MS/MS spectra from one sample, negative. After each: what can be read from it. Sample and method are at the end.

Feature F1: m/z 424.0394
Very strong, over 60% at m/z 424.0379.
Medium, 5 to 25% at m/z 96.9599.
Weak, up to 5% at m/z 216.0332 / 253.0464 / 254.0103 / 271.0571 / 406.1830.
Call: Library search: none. Formula candidates: C14H18NO10S2-, score 0.62. The first would be C14H19NO10S2 as [M-H]-. Under C14H18NO10S2-: assigned ions: 216.0332 C8H10NO4S-, 96.9599 HO4S-. CE 15.

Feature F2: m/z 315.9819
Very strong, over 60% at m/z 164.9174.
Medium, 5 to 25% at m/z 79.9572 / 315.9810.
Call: Reads as inorganic or metal-containing ion. Estimated probability 0.80. CE 25.

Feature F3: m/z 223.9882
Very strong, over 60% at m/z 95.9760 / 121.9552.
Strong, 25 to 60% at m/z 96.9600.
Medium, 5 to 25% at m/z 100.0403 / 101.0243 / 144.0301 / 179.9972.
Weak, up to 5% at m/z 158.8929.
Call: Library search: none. Formula candidates: C5H6NO7S-, score 0.82. The first would be C5H7NO7S as [M-H]-. Under C5H6NO7S-: peaks explained: 179.9972 C4H6NO5S-, 144.0301 C5H6NO4-, 121.9552 CNO4S-, 101.0243 C4H5O3-, 100.0403 C4H6NO2-, 96.9600 HO4S-. Precursor loses CO2 to 179.9972. CE 25.

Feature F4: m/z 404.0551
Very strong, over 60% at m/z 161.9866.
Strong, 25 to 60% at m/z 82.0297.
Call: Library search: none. Formula candidates: C15H13F3N3O5S-, score 0.17. Low-mass fragments fit 82.0297 C4H4NO-. CE 40.

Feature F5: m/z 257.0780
Very strong, over 60% at m/z 152.0221 [C6H4N2O3-•].
Strong, 25 to 60% at m/z 124.0272 [C5H4N2O2-•].
Medium, 5 to 25% at m/z 111.0193 [C4H3N2O2-] / 153.0253.
Weak, up to 5% at m/z 167.0456 [C7H7N2O3-].
Call: C10H13N2O6-; most likely C10H14N2O6 as [M-H]-. No structure assigned. Estimated probability 0.76. CE 50.
Chance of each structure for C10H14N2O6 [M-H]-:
- Cn1c(=O)[nH]cc(C2OC(CO)C(O)C2O)c1=O 0.22
- COC1C(c2c[nH]c(=O)[nH]c2=O)OC(CO)C1O 0.11
- something else 0.67

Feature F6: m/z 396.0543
Very strong, over 60% at m/z 124.0064 [C2H6NO3S-].
Strong, 25 to 60% at m/z 136.0065 [C3H6NO3S-].
Medium, 5 to 25% at m/z 79.9564 / 80.9642 [HO3S-] / 110.0238 [C5H4NO2-].
Weak, up to 5% at m/z 121.9907 [C2H4NO3S-].
Call: [M-H]- of C12H19N3O8S2; a weak lead is 5-Taurinomethyl-2-thiouridine, O=c1[nH]c(=S)n(C2OC(CO)C(O)C2O)cc1CNCCS(=O)(=O)O or something close to it. Estimated probability 0.51. CE 50.
Chance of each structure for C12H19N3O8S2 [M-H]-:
- 5-Taurinomethyl-2-thiouridine, O=c1[nH]c(=S)n(C2OC(CO)C(O)C2O)cc1CNCCS(=O)(=O)O 0.40
- O=c1[nH]c(=S)c(C2OC(CO)C(O)C2O)cn1CNCCS(=O)(=O)O 0.07
- O=C1NC(=S)N=CC1(CNCCS(=O)(=O)O)C1OC(CO)C(O)C1O 0.04
- something else 0.49

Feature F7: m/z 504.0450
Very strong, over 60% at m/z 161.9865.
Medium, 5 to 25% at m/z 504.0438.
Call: Reads as inorganic or metal-containing ion. Estimated probability 0.80. CE 15.

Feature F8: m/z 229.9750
Very strong, over 60% at m/z 82.0297 [C4H4NO-].
Medium, 5 to 25% at m/z 77.9654 / 161.9865 [C4H4NO4S-].
Call: C5H5NNaO6S-; most likely C4H5NO4S as [M-H+HCOONa]-. No structure assigned. This ion alone may not settle the call. Estimated probability 0.76. CE 40.

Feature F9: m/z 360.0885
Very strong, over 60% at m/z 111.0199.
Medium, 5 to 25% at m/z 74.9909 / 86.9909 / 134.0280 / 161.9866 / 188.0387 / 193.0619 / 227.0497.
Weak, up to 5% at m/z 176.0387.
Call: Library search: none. Formula candidates: C13H18N3O7S-, score 0.38. CE 30.

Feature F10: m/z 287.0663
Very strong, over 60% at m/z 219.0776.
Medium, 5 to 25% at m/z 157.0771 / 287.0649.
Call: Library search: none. Formula candidates: C14H11N2O5-, score 0.11. CE 15.

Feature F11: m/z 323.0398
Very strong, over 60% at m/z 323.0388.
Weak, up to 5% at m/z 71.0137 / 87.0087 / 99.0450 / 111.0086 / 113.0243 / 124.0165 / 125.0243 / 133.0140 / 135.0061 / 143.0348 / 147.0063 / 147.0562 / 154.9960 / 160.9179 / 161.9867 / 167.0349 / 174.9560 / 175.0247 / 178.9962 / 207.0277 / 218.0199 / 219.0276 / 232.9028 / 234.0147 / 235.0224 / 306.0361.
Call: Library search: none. Formula candidates: C8H12N4O8P-, score 0.09. Precursor loses C6H8O6 to 147.0063. Low-mass fragments fit 113.0243 C5H5O3-, 111.0086 C5H3O3-, 87.0087 C3H3O3-, 71.0137 C3H3O2-. CE 15.

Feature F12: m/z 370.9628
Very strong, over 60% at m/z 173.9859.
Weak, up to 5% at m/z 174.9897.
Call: Reads as inorganic or metal-containing ion. Estimated probability 0.80. CE 20.

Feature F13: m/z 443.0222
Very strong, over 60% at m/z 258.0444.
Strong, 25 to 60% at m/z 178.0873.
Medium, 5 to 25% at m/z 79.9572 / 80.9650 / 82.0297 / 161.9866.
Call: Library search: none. Formula candidates: C16H15N2O9S2-, score 0.19. Low-mass fragments fit 82.0297 C4H4NO-. CE 40.

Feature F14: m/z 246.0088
Very strong, over 60% at m/z 123.0451 [C7H7O2-].
Strong, 25 to 60% at m/z 166.0510 [C8H8NO3-].
Call: Best ion formula, uncertain: C8H8NO6S-. Estimated probability 0.53. CE 40.

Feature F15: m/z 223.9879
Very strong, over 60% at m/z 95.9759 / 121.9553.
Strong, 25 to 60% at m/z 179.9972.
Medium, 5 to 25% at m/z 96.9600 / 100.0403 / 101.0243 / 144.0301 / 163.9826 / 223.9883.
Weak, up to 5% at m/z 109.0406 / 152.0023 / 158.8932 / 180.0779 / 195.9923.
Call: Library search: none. Formula candidates: C5H6NO7S-, score 0.90. The first would be C5H7NO7S as [M-H]-. Under C5H6NO7S-: main product ions: 195.9923 C4H6NO6S-, 179.9972 C4H6NO5S-, 163.9826 C3H2NO7-, 152.0023 C3H6NO4S-, 144.0301 C5H6NO4-, 121.9553 CNO4S-, 101.0243 C4H5O3-, 100.0403 C4H6NO2-, 96.9600 HO4S-. Precursor loses CO2 to 179.9972, SO3 to 144.0301. CE 20.

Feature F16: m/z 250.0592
Very strong, over 60% at m/z 134.0471.
Strong, 25 to 60% at m/z 250.0583 [C9H8N5O4- (precursor)].
Medium, 5 to 25% at m/z 115.0036 [C4H3O4-] / 162.0785 [C7H8N5-] / 206.0684 [C8H8N5O2-] / 232.0478 [C9H6N5O3-].
Weak, up to 5% at m/z 188.0578 [C8H6N5O-].
Call: [M-H]- of C9H9N5O4; best candidate, uncertain: 2-(9H-purin-6-ylamino)butanedioic acid, O=C(O)CC(Nc1ncnc2[nH]cnc12)C(=O)O. Estimated probability 0.57. CE 20.
Chance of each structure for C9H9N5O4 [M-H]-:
- 2-(9H-purin-6-ylamino)butanedioic acid, O=C(O)CC(Nc1ncnc2[nH]cnc12)C(=O)O 0.57
- something else 0.43

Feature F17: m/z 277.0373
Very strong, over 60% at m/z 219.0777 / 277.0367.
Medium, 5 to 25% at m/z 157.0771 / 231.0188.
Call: Likely calcium adduct ion: CaC7H13N2O7-. Estimated probability 0.60. CE 15.

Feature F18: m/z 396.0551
Very strong, over 60% at m/z 124.0070 [C2H6NO3S-].
Strong, 25 to 60% at m/z 337.0711 [C11H17N2O8S-] / 396.0539 [C12H18N3O8S2- (precursor)].
Medium, 5 to 25% at m/z 136.0070 [C3H6NO3S-] / 264.0117 [C7H10N3O4S2-].
Call: [M-H]- of C12H19N3O8S2; a weak lead is 5-Taurinomethyl-2-thiouridine, O=c1[nH]c(=S)n(C2OC(CO)C(O)C2O)cc1CNCCS(=O)(=O)O or something close to it. Estimated probability 0.51. CE 25.
Chance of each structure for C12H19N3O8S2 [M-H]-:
- 5-Taurinomethyl-2-thiouridine, O=c1[nH]c(=S)n(C2OC(CO)C(O)C2O)cc1CNCCS(=O)(=O)O 0.40
- O=c1[nH]c(=S)c(C2OC(CO)C(O)C2O)cn1CNCCS(=O)(=O)O 0.07
- O=C1NC(=S)N=CC1(CNCCS(=O)(=O)O)C1OC(CO)C(O)C1O 0.04
- something else 0.49

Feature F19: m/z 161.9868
Very strong, over 60% at m/z 82.0297 [C4H4NO-].
Medium, 5 to 25% at m/z 77.9655.
Call: [M-H]- of C4H5NO4S; a weak lead is Acesulfame, CC1=CC(=O)NS(=O)(=O)O1 or something close to it. Estimated probability 0.69. CE 30.
Chance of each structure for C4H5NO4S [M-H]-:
- Acesulfame, CC1=CC(=O)NS(=O)(=O)O1 0.22
- something else 0.78

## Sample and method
Source given for the study: Homo sapiens
Study: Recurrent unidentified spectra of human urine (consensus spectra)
